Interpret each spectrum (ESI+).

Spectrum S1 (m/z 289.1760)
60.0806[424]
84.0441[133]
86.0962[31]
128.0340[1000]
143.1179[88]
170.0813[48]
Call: Best ion formula, uncertain: C13H25N2O5+. Estimated probability 0.57. Eluted at 2.4 min.
Fragment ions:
  170.0813 = C8H12NO3+
  143.1179 = C7H15N2O+
  128.0340 = C5H6NO3+
  84.0441 = C4H6NO+
  60.0806 = C3H10N+

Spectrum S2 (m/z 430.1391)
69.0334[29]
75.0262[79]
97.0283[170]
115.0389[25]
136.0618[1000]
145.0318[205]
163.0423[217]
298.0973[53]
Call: Ion C16H24N5O7S+, likely [M+H]+ of C16H23N5O7S; structure open. Class: 5'-deoxyribonucleosides. Estimated probability 0.89. Eluted at 2.4 min.
Fragment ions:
  298.0973 = C11H16N5O3S+
  163.0423 = C6H11O3S+
  145.0318 = C6H9O2S+
  136.0618 = C5H6N5+
  97.0283 = C5H5O2+
  75.0262 = C3H7S+
Possible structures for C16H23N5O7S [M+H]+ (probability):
  20% CSCC1OC(n2cnc3c(NC4OC(CO)C(O)C4O)ncnc32)C(O)C1O (in silico)
  80% other

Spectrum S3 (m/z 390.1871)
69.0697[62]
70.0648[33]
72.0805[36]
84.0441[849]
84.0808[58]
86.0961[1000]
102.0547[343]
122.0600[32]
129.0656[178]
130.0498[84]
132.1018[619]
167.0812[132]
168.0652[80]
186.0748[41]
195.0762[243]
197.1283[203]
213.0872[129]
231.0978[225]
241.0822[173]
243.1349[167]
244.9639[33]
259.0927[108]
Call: [M+H]+ of C16H27N3O8; a weak lead is Glu-Glu-Leu, CC(C)CC(NC(=O)C(CCC(=O)O)NC(=O)C(N)CCC(=O)O)C(=O)O or something close to it. Class: Polypeptides. Estimated probability 0.52. Eluted at 2.5 min.
Fragment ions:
  259.0927 = C10H15N2O6+
  241.0822 = C10H13N2O5+
  231.0978 = C9H15N2O5+
  213.0872 = C9H13N2O4+
  197.1283 = C10H17N2O2+
  195.0762 = C9H11N2O3+
  168.0652 = C8H10NO3+
  167.0812 = C8H11N2O2+
  132.1018 = C6H14NO2+
  130.0498 = C5H8NO3+
  129.0656 = C5H9N2O2+
  102.0547 = C4H8NO2+
  86.0961 = C5H12N+
  84.0808 = C5H10N+
  84.0441 = C4H6NO+
  69.0697 = C5H9+
Possible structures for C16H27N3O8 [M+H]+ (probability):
  34% Glu-Glu-Leu, CC(C)CC(NC(=O)C(CCC(=O)O)NC(=O)C(N)CCC(=O)O)C(=O)O
  10% Glu-Glu-Ile, CCC(C)C(NC(=O)C(CCC(=O)O)NC(=O)C(N)CCC(=O)O)C(=O)O
  56% other

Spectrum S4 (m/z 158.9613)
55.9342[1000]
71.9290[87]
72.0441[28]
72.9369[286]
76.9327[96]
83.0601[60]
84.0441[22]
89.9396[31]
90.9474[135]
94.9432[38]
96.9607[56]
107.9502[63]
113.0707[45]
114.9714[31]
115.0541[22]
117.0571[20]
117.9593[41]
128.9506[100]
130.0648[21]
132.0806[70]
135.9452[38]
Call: Likely inorganic or metal-containing ion. Estimated probability 0.80. Eluted at 2.5 min.

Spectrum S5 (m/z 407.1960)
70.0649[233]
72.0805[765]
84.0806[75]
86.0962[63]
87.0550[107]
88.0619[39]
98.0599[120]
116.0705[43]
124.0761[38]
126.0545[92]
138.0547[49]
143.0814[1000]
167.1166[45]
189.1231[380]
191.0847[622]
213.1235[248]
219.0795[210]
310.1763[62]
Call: Best ion formula, uncertain: C16H31N4O6S+. Estimated probability 0.79. Eluted at 2.5 min.
Fragment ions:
  310.1763 = C15H24N3O4+ (CH7NO2S lost)
  213.1235 = C10H17N2O3+
  189.1231 = C8H17N2O3+
  143.0814 = C6H11N2O2+
  138.0547 = C7H8NO2+
  126.0545 = C6H8NO2+
  116.0705 = C5H10NO2+
  98.0599 = C5H8NO+
  87.0550 = C3H7N2O+
  86.0962 = C5H12N+
  84.0806 = C5H10N+
  72.0805 = C4H10N+
  70.0649 = C4H8N+
Possible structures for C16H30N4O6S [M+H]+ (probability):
  7% CSCCC(NC(=O)C(N)CO)C(=O)NC(C(=O)NC(C)C(=O)O)C(C)C (in silico)
  6% CCCC(NC(=O)C(CCSC)NC(=O)C(N)CO)C(=O)NC(C)C(=O)O (in silico)
  4% CSCCC(NC(=O)C(N)CO)C(=O)NC(C)C(=O)NC(C(=O)O)C(C)C (in silico)
  83% other

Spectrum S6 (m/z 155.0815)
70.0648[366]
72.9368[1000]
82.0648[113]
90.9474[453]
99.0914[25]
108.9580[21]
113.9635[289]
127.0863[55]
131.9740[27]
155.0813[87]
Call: Best ion formula, uncertain: C7H11N2O2+. Some main peaks are unassigned, so the spectrum may be mixed. Eluted at 2.5 min.

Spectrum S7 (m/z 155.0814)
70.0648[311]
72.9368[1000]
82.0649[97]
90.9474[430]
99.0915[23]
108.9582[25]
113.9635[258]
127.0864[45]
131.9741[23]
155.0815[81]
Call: Best ion formula, uncertain: C7H11N2O2+. Some main peaks are unassigned, so the spectrum may be mixed. Eluted at 2.6 min.

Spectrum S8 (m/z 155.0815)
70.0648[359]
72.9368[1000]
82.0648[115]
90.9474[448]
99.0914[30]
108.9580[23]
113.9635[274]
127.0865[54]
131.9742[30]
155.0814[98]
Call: Best ion formula, uncertain: C7H11N2O2+. Some main peaks are unassigned, so the spectrum may be mixed. Eluted at 2.7 min.

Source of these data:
Organism or sample type: Amycolatopsis japonicum
MS platform: Orbitrap ID-X
Preparation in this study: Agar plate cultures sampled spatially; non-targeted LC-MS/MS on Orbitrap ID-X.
Setting: agar plate
Study: Spatial Metabolomics of Amycolatopsis japonicum and different soil strain interactions
